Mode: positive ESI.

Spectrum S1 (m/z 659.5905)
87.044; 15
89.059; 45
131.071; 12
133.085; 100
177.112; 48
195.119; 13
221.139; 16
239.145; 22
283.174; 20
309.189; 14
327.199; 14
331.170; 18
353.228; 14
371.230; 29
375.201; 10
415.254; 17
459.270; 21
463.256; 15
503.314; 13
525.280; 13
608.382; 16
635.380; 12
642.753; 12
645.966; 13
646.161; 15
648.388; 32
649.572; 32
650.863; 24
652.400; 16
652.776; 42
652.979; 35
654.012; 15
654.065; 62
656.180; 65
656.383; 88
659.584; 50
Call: Low-mass fragments fit 89.059 C4H9O2+, 87.044 C4H7O2+. No formula scored well. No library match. RT = 0.3 min

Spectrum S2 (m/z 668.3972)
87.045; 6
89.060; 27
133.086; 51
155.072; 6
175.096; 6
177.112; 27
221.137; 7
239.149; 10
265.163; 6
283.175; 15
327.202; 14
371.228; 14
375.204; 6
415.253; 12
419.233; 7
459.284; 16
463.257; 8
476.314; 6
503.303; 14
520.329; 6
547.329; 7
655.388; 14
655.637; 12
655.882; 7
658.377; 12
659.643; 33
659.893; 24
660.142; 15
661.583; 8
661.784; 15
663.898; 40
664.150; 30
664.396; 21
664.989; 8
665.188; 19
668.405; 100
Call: Low-mass fragments fit 89.060 C4H9O2+, 87.045 C4H7O2+. No formula scored well. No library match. RT = 0.3 min

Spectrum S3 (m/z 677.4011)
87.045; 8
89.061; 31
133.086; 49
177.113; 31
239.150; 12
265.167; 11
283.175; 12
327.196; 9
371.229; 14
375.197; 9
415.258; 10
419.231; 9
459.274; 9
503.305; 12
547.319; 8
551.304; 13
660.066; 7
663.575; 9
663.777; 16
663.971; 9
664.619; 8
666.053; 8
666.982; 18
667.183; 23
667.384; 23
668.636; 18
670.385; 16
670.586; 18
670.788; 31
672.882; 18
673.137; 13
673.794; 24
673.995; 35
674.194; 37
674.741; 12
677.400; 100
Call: Low-mass fragments fit 89.061 C4H9O2+, 87.045 C4H7O2+. No formula scored well. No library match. RT = 0.3 min

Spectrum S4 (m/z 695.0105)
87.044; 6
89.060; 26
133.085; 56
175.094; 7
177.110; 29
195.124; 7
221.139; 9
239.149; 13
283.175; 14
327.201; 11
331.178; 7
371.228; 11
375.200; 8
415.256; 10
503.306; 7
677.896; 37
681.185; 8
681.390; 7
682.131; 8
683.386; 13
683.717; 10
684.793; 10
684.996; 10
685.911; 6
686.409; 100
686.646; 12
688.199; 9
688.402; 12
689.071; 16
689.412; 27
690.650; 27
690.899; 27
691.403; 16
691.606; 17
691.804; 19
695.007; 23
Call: Low-mass fragments fit 89.060 C4H9O2+, 87.044 C4H7O2+. No formula scored well. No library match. RT = 0.3 min

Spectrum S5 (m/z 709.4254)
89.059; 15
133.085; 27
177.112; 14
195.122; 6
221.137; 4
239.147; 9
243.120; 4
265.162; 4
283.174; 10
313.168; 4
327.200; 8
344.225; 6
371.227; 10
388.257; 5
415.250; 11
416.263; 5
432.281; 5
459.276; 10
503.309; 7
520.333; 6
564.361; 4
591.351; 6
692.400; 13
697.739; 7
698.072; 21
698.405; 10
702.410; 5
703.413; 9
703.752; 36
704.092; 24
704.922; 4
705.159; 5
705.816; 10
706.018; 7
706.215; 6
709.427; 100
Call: Losses from the precursor: NH3 to 692.400. Low-mass fragments fit 89.059 C4H9O2+. No formula scored well. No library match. RT = 0.3 min

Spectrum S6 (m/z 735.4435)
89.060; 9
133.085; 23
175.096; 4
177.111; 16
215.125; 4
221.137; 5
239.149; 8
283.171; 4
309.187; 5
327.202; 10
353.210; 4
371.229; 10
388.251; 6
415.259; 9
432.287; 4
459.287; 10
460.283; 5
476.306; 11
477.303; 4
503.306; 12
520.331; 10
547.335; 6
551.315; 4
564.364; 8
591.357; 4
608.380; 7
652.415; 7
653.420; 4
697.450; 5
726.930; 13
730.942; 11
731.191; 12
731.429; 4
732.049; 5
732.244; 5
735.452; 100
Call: Low-mass fragments fit 89.060 C4H9O2+. No formula scored well. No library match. RT = 0.3 min

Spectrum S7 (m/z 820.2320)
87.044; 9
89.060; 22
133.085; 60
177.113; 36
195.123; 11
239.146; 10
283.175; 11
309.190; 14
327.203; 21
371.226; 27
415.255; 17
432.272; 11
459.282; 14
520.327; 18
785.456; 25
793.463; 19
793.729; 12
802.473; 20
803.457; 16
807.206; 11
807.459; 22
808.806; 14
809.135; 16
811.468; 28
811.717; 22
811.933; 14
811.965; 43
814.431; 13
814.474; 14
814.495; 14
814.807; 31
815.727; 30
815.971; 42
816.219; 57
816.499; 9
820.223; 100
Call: Low-mass fragments fit 89.060 C4H9O2+, 87.044 C4H7O2+. No formula scored well. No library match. RT = 0.3 min

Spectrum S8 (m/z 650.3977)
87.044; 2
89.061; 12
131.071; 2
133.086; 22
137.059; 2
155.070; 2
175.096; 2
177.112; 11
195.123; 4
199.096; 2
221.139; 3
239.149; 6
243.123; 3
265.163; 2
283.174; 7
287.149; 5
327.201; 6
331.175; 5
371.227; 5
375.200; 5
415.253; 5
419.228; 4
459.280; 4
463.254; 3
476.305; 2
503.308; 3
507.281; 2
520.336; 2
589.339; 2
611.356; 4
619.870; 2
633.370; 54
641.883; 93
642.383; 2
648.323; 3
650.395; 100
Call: Losses from the precursor: NH3 to 633.370. Low-mass fragments fit 89.061 C4H9O2+. No formula scored well. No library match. RT = 0.3 min

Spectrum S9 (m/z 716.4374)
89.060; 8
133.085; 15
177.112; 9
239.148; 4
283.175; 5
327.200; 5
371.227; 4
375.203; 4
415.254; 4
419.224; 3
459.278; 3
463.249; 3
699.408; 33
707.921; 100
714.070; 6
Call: Losses from the precursor: NH3 to 699.408. Low-mass fragments fit 89.060 C4H9O2+. No formula scored well. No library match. RT = 0.3 min

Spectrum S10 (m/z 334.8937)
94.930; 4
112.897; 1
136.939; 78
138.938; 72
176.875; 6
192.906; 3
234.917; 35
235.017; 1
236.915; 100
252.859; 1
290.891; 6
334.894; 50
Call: Likely inorganic or metal-containing ion. Estimated probability 0.80. RT = 0.4 min

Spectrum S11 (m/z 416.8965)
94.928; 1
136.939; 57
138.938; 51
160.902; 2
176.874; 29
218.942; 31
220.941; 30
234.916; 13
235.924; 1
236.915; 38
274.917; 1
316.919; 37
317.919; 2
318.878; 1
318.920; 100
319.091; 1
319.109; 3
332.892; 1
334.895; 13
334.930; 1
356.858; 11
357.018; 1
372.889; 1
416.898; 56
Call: Likely inorganic or metal-containing ion. Estimated probability 0.80. RT = 0.4 min

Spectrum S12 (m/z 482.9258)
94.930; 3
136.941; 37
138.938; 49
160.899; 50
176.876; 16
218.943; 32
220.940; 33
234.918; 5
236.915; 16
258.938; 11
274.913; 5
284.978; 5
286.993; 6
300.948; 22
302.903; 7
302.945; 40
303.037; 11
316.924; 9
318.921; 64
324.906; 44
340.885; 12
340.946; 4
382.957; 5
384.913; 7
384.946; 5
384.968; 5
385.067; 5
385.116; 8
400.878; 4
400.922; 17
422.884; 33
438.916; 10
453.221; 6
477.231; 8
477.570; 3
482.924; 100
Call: Likely inorganic or metal-containing ion. Estimated probability 0.80. RT = 0.4 min

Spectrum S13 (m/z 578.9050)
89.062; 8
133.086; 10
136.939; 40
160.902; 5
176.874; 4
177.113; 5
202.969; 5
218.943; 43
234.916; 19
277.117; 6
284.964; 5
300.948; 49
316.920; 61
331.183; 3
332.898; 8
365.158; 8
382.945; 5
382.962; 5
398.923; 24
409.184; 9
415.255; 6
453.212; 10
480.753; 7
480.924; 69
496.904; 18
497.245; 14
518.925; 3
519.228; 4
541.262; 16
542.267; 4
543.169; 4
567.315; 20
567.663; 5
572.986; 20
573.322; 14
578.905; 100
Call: Likely inorganic or metal-containing ion. Estimated probability 0.80. RT = 0.4 min

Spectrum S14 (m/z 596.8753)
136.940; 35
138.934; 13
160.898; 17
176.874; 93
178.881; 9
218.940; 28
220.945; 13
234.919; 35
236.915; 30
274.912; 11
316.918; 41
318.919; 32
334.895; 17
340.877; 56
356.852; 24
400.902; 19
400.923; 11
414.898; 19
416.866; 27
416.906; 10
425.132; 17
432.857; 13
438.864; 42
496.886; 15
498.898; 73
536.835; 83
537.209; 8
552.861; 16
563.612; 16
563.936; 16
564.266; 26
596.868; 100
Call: Likely inorganic or metal-containing ion. Estimated probability 0.80. RT = 0.4 min

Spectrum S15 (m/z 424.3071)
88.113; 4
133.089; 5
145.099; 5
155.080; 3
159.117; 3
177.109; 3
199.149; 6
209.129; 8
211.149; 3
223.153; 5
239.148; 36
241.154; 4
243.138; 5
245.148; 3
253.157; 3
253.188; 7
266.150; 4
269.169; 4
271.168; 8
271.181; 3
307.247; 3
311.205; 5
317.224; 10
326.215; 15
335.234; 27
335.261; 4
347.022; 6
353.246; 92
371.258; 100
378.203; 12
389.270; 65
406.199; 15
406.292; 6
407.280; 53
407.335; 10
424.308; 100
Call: Losses from the precursor: NH3 to 407.280, H2O + NH3 to 389.270. No formula scored well. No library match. RT = 0.5 min

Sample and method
Organism: Rattus norvegicus
Study design: Plasma metabolomics of rats selected for high or low response to training (HRT, LRT) or high or low intrinsic running capacity (HCR, LCR). Aged rats were trained or left untrained, and young, mature and old animals were compared.
Sample: method: RP LC-QTOF; material: plasma
Data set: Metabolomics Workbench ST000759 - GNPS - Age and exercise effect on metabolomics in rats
